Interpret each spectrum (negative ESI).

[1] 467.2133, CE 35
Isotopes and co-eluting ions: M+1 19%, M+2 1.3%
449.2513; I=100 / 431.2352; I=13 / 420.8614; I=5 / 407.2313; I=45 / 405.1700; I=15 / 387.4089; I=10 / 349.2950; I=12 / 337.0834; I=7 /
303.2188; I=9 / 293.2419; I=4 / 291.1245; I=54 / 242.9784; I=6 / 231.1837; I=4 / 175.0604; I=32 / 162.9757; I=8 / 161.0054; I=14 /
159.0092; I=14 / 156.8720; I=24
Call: Tentative composition C20H35O12-. Some main peaks are unassigned, so the spectrum may be mixed. Retention time: 48.1 min.

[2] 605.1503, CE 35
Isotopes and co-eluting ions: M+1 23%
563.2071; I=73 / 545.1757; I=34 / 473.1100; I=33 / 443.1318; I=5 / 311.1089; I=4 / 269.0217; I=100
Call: Tentative composition C28H29O15-. This scan alone may not settle the call. Some main peaks are unassigned, so the spectrum may be mixed. Retention time: 48.6 min.

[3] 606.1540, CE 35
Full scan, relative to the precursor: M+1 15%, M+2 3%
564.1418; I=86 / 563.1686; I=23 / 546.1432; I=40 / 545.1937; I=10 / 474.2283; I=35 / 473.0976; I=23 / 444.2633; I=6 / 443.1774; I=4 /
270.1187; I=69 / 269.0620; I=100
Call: Tentative composition C28H29O15-. The selected precursor is its M+1 isotope peak. Retention time: 48.7 min.

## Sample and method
Listed for the study as a whole: Petroselinum crispum, blank sample
Instrument: LTQ-FT (Thermo Fisher Scientific)
Sample: cultivar: Paramount; organism: Petroselinum crispum; tissue: shoot
Data set: LC-MS analysis of parsley
